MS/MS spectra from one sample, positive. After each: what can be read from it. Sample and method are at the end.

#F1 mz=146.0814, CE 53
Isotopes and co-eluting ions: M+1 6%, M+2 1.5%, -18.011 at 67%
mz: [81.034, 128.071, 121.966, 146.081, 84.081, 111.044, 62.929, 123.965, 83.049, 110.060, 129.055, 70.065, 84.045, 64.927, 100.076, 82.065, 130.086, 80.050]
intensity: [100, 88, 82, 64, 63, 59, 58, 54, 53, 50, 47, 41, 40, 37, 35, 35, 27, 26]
Best ion formula, uncertain: C6H12NO3+. Observed at 18.8 min.
Peak assignments: 70.065 = C4H8N+ | 80.050 = C5H6N+ | 81.034 = C5H5O+ | 82.065 = C5H8N+ | 83.049 = C5H7O+ | 84.045 = C4H6NO+ | 84.081 = C5H10N+ | 100.076 = C5H10NO+ | 110.060 = C6H8NO+ | 111.044 = C6H7O2+ | 128.071 = C6H10NO2+ | 129.055 = C6H9O3+ | 146.081 = C6H12NO3+ (precursor)

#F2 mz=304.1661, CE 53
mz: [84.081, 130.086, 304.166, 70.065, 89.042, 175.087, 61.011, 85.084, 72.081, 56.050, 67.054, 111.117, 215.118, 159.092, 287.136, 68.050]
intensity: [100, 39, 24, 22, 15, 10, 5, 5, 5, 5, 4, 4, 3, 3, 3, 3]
Ion C16H22N3O3+, likely [M+H]+ of C16H21N3O3; structure open. The spectrum may be mixed. Observed at 18.7 min.
Candidates for C16H21N3O3 [M+H]+, with the chance of each: COc1cc(NCCCCC(N)C(=O)O)c2ncccc2c1 (in silico) (13%) | Indole-3-acetyl-epsilon-lysine, NC(CCCCNC(=O)Cc1c[nH]c2ccccc12)C(=O)O (7%) | none of these (80%)
Peak assignments: 56.050 = C3H6N+ | 67.054 = C5H7+ | 70.065 = C4H8N+ | 72.081 = C4H10N+ | 84.081 = C5H10N+ | 111.117 = C8H15+ | 130.086 = C6H12NO2+ | 175.087 = C10H11N2O+ | 304.166 = C16H22N3O3+ (precursor)

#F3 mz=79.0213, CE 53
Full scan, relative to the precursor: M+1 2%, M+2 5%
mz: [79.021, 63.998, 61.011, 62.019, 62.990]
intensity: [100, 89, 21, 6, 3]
Likely Dimethyl sulfoxide, C[S+](C)[O-] or a close isomer (C2H6OS, [M+H]+). Observed at 18.8 min.
Candidates for C2H6OS [M+H]+, with the chance of each: Dimethyl sulfoxide, C[S+](C)[O-] (39%) | none of these (61%)
Peak assignments: 61.011 = C2H5S+ | 79.021 = C2H7OS+ (precursor)

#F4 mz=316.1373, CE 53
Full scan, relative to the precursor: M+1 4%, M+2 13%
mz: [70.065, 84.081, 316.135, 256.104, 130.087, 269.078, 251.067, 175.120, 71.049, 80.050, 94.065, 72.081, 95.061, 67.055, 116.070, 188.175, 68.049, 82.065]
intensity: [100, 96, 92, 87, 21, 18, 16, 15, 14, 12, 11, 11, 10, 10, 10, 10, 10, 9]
Fragments with one fitting formula: 130.087 C6H12NO2+, 116.070 C5H10NO2+, 95.061 C5H7N2+, 94.065 C6H8N+, 84.081 C5H10N+, 82.065 C5H8N+, 80.050 C5H6N+, 72.081 C4H10N+, 71.049 C4H7O+, 70.065 C4H8N+, 68.049 C4H6N+, 67.055 C5H7+. Commonly read as 84.081 (lysine or pipecolate immonium), 70.065 (proline immonium), though other structures fit. No formula scored well. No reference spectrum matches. Observed at 18.7 min.

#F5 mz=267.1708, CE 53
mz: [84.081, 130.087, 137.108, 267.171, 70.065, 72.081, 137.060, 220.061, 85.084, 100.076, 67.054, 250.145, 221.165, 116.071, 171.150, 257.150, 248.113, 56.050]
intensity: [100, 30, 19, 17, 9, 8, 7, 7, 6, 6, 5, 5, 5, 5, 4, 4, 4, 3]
Ion C14H23N2O3+, likely [M+H]+ of C14H22N2O3; structure open. Class: Carboxylic acids and derivatives. The spectrum may be mixed. Observed at 18.7 min.
Peak assignments: 67.054 = C5H7+ | 70.065 = C4H8N+ | 72.081 = C4H10N+ | 84.081 = C5H10N+ | 100.076 = C5H10NO+ | 116.071 = C5H10NO2+ | 130.087 = C6H12NO2+ | 137.060 = C8H9O2+ | 137.108 = C8H13N2+ | 171.150 = C9H19N2O+ | 221.165 = C13H21N2O+ | 250.145 = C14H20NO3+ | 267.171 = C14H23N2O3+ (precursor)

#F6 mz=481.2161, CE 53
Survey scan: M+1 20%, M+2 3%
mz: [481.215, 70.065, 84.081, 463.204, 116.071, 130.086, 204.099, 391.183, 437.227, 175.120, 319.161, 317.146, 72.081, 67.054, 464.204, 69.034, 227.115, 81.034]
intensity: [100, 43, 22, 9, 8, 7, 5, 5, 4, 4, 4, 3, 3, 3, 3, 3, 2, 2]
Fragments with one fitting formula: 130.086 C6H12NO2+, 116.071 C5H10NO2+, 84.081 C5H10N+, 81.034 C5H5O+, 72.081 C4H10N+, 70.065 C4H8N+, 69.034 C4H5O+, 67.054 C5H7+. Commonly read as 84.081 (lysine or pipecolate immonium), 70.065 (proline immonium), though other structures fit. No formula scored well. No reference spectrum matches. Observed at 18.8 min.

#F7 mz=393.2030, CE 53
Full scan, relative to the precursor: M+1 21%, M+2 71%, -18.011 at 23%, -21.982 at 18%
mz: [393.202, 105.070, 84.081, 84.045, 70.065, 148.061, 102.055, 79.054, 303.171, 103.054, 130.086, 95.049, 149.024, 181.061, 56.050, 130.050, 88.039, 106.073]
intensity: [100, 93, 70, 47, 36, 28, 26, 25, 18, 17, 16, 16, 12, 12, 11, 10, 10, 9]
Formula candidates: C20H29N2O6+ (100% of fragment height). If right, neutral C20H28N2O6, [M+H]+. Assuming C20H29N2O6+: assigned ions: 303.171 C17H23N2O3+, 181.061 C8H9N2O3+, 149.024 C8H5O3+, 148.061 C5H10NO4+, 130.086 C6H12NO2+, 130.050 C5H8NO3+, 105.070 C8H9+, 103.054 C8H7+, 102.055 C4H8NO2+, 95.049 C6H7O+, 88.039 C3H6NO2+, 84.081 C5H10N+, 84.045 C4H6NO+, 79.054 C6H7+, 70.065 C4H8N+, 56.050 C3H6N+. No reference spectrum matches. Observed at 18.7 min.

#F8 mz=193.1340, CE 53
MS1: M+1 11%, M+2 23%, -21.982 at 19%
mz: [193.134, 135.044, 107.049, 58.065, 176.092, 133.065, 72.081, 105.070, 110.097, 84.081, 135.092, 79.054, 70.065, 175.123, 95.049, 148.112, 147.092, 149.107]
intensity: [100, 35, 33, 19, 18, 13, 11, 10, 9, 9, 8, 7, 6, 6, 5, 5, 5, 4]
Best ion formula, uncertain: C11H17N2O+. Possibly formed in the source. Observed at 18.8 min.
Peak assignments: 58.065 = C3H8N+ | 70.065 = C4H8N+ | 72.081 = C4H10N+ | 79.054 = C6H7+ | 84.081 = C5H10N+ | 95.049 = C6H7O+ | 105.070 = C8H9+ | 107.049 = C7H7O+ | 110.097 = C7H12N+ | 133.065 = C9H9O+ | 135.092 = C8H11N2+ | 147.092 = C9H11N2+ | 148.112 = C10H14N+ | 149.107 = C9H13N2+ | 175.123 = C11H15N2+ | 193.134 = C11H17N2O+ (precursor)

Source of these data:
Source given for the study: Mus musculus
Acquired on: Thermo Q Exactive Orbitrap
Study design: Germ-free NOD mice were colonized with stool microbiota from human trial participants who did or did not respond to short-chain fatty acid biotherapy. Stool metabolomes of the pups were compared between mice receiving responder and non-responder microbiota.
Sample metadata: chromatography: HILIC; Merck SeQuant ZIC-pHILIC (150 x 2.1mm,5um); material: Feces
Title: Human to mouse microbiota transfer model demonstrates disease-modifying effects of the short-chain fatty acid biotherapy modified microbiota
Accession: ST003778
